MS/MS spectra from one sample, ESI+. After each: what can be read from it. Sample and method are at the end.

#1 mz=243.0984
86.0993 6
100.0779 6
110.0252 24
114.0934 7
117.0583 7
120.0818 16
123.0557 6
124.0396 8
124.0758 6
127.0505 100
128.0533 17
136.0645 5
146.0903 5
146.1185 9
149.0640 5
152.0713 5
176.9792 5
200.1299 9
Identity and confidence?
Likely formula C10H14N2O5 ([M+H]+, ion C10H15N2O5+). Retention 31 s.
Ranked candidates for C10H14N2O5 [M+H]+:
Thymidine, Cc1cn(C2CC(O)C(CO)O2)c(=O)[nH]c1=O (0.23)
Cc1cn(CC2COC(CO)O2)c(=O)[nH]c1=O (0.04)
Cc1cn(C2OCC(CO)C2O)c(=O)[nH]c1=O (0.04)
Cc1cn(C2CC(O)C(O)CO2)c(=O)[nH]c1=O (0.04)
none of these (0.65)
Fragment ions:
110.0252 = C5H4NO2+
120.0818 = C8H10N+
123.0557 = C6H7N2O+
124.0396 = C6H6NO2+
124.0758 = C7H10NO+
127.0505 = C5H7N2O2+
152.0713 = C8H10NO2+

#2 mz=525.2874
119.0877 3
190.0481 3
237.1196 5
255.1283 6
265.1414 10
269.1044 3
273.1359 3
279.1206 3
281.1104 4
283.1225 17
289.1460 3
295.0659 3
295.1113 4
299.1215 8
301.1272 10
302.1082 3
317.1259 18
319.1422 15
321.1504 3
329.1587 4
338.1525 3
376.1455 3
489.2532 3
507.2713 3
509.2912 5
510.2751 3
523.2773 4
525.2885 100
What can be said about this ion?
Tentative composition C22H46NaO12+. This ion alone may not settle the call. Retention 199 s.

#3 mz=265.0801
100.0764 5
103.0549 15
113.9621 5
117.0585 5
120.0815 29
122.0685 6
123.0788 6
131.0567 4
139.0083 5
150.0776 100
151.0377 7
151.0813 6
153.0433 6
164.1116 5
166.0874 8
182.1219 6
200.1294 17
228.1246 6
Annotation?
Likely formula C10H14N2O5 ([M+Na]+, ion C10H14N2NaO5+). This ion alone may not settle the call. Retention 35 s.
Fragment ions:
100.0764 = C5H10NO+
103.0549 = C8H7+
120.0815 = C8H10N+
123.0788 = C6H12NaO+
150.0776 = C5H12NO4+
151.0377 = C6H8NaO3+
166.0874 = C9H12NO2+

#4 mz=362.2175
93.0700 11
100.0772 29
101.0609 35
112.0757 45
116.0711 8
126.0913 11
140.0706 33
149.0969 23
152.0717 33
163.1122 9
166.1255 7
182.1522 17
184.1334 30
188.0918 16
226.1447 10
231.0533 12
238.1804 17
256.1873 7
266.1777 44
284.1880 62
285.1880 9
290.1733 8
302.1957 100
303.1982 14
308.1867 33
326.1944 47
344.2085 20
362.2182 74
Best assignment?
Likely formula C17H31NO7 ([M+H]+, ion C17H32NO7+). Retention 185 s.
Fragment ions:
93.0700 = C7H9+
100.0772 = C5H10NO+
101.0609 = C5H9O2+
112.0757 = C6H10NO+
116.0711 = C5H10NO2+
126.0913 = C7H12NO+
140.0706 = C7H10NO2+
149.0969 = C10H13O+
152.0717 = C8H10NO2+
163.1122 = C11H15O+
184.1334 = C10H18NO2+
188.0918 = C8H14NO4+
226.1447 = C12H20NO3+
238.1804 = C14H24NO2+
266.1777 = C15H24NO3+
284.1880 = C15H26NO4+
308.1867 = C17H26NO4+
344.2085 = C17H30NO6+
362.2182 = precursor

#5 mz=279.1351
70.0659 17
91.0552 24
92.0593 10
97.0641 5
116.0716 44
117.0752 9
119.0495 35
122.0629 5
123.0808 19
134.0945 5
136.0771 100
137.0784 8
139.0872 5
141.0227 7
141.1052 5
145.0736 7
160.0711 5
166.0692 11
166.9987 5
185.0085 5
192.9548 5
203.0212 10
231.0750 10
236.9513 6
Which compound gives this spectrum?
[M+H]+ of C14H18N2O4; a weak lead is tyrosyl-proline, NC(Cc1ccc(O)cc1)C(=O)N1CCCC1C(=O)O or something close to it. Likely class: Carboxylic acids and derivatives. Retention 52 s.
Ranked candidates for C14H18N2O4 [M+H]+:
tyrosyl-proline, NC(Cc1ccc(O)cc1)C(=O)N1CCCC1C(=O)O (0.58)
none of these (0.42)
Fragment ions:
70.0659 = C4H8N+
91.0552 = C7H7+
116.0716 = C5H10NO2+
119.0495 = C8H7O+
123.0808 = C8H11O+
136.0771 = C8H10NO+
139.0872 = C7H11N2O+

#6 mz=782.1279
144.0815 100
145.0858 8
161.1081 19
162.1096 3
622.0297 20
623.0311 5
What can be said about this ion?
Small ions: 161.1081 C10H13N2+, 144.0815 C10H10N+. No formula scored well. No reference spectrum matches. Retention 88 s.

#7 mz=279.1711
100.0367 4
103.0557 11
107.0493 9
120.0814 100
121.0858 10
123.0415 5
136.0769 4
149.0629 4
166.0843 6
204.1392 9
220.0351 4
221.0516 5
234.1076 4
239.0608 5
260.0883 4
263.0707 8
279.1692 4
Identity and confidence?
Likely H-Ile-Phe, CCC(C)C(N)C(=O)NC(Cc1ccccc1)C(=O)O or a close isomer (C15H22N2O3, [M+H]+). Likely class: Carboxylic acids and derivatives. Retention 187 s.
Ranked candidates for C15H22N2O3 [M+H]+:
H-Phe-Leu-OH, CC(C)CC(NC(=O)C(N)Cc1ccccc1)C(=O)O (0.13)
H-Ile-Phe, CCC(C)C(N)C(=O)NC(Cc1ccccc1)C(=O)O (0.04)
Phenylalanylisoleucine, CCC(C)C(NC(=O)C(N)Cc1ccccc1)C(=O)O (0.04)
none of these (0.79)
Fragment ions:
103.0557 = C8H7+
107.0493 = C7H7O+
120.0814 = C8H10N+
136.0769 = C8H10NO+
204.1392 = C13H18NO+
279.1692 = precursor

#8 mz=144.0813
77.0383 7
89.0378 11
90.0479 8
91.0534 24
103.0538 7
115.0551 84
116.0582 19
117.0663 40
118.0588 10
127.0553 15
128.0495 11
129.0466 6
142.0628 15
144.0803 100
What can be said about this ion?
Composition C10H10N+; not identified further. This scan alone may not settle the call. Retention 88 s.

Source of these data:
Source: Rhinoceros unicornis
Mass spectrometer: maXis
Study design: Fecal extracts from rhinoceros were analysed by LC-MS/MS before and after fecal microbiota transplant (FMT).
Extract: methanol
Method: maXis C18 UHPLC positive
Material: feces
Study: SD Zoo - Rhino FMT - Maxis
